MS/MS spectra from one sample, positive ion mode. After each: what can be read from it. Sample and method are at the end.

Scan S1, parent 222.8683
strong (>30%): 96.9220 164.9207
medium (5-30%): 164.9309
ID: Likely inorganic or metal-containing ion. Estimated probability 0.80. Observed at 17 s.

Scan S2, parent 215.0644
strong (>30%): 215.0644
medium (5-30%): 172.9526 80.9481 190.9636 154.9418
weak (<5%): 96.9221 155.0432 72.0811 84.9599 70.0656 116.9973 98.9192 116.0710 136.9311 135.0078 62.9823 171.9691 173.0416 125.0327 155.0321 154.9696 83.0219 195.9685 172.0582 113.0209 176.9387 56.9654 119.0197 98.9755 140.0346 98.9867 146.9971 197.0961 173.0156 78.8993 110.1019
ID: Losses from the precursor: C2H4O2 to 155.0432. Low-mass fragments fit 116.0710 C5H10NO2+. No confident formula. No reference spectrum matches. Observed at 21 s.

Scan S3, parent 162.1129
strong (>30%): 162.1128 [C7H16NO3+ (precursor)]
medium (5-30%): 103.0392 [C4H7O3+] 60.0813 [C3H10N+] 102.0915 [C5H12NO+] 85.0286 [C4H5O2+]
weak (<5%): 84.9600 157.0045 135.0079 138.9931 116.9974 156.9756
ID: The ion is C7H16NO3+. Likely class: Organonitrogen compounds. A better scan would help confirm this. Estimated probability 0.97. Observed at 18 s.

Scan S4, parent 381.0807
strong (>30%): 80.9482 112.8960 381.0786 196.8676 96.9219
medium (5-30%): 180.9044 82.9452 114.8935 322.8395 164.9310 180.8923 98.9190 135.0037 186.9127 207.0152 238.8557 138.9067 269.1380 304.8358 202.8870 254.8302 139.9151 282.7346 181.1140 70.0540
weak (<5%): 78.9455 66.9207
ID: Likely inorganic or metal-containing ion. Estimated probability 0.80. Observed at 17 s.

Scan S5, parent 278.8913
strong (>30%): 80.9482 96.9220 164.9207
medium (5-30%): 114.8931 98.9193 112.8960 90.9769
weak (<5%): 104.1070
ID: Likely inorganic or metal-containing ion. Estimated probability 0.80. Observed at 16 s.

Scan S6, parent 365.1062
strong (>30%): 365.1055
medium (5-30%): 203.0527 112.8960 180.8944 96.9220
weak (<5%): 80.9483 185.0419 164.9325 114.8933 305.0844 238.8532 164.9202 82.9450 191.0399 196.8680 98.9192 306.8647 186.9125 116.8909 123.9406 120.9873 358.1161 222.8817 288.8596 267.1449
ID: C12H22NaO11+; most likely C12H22O11 as [M+Na]+. No structure assigned. Observed at 17 s.

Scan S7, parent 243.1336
strong (>30%): 86.0966 [C5H12N+] 197.1288 [C10H17N2O2+] 84.0447 [C4H6NO+] 132.1021 [C6H14NO2+]
medium (5-30%): 129.0659 [C5H9N2O2+] 165.0913 [C10H13O2+] 61.0402 225.1248 [C11H17N2O3+] 183.1018 [C10H15O3+] 243.1369 [C11H19N2O4+ (precursor)] 143.0635 83.0607 [C4H7N2+] 84.0812 [C5H10N+] 95.0858 [C7H11+] 85.0653 [C5H9O+] 69.0703 [C5H9+] 99.0444 [C5H7O2+] 101.0600 [C5H9O2+] 95.0493 [C6H7O+] 139.0763 [C8H11O2+]
weak (<5%): 124.9888 123.0809 [C8H11O+] 109.0654 [C7H9O+] 97.0647 [C6H9O+] 198.1115 111.0437 [C6H7O2+] 85.0292 [C4H5O2+]
ID: C11H19N2O4+; most likely C11H18N2O4 as [M+H]+. No structure assigned. Likely class: Carboxylic acids and derivatives. Estimated probability 0.81. Observed at 34 s.
Possible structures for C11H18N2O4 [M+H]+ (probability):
- 3-(5-butan-2-yl-3,6-dioxopiperazin-2-yl)propanoic acid, CCC(C)C1NC(=O)C(CCC(=O)O)NC1=O (0.04)
- PyroglutamylIsoleucine, CCC(C)C(NC(=O)C1CCC(=O)N1)C(=O)O (0.04)
- Pyroglutamylleucine, CC(C)CC(NC(=O)C1CCC(=O)N1)C(=O)O (0.04)
- not listed (0.88)

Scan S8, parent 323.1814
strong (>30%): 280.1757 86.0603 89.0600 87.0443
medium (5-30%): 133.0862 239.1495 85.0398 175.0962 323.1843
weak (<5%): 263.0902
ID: Losses from the precursor: HNCO to 280.1757. Ranked ion formulas (unconfirmed): C13H27N2O7+ (score 0.85, explains 96%). If C13H27N2O7+: assigned ions: 280.1757 C12H26NO6+, 239.1495 C10H23O6+, 175.0962 C8H15O4+, 133.0862 C6H13O3+, 89.0600 C4H9O2+, 87.0443 C4H7O2+, 86.0603 C4H8NO+, 85.0398 C3H5N2O+. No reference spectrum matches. Observed at 60 s.

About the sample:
Source: Homo sapiens
Instrument: Q Exactive
This injection: material: skin swab; treatment: bacteriophage therapy with antibiotics; clinical group: Staphylococcus aureus device infection; extract: ethanol-water (1:1); time: day 8; method: C18 reverse phase, positive ESI, Q Exactive
Data set: Bacteriophage
MassIVE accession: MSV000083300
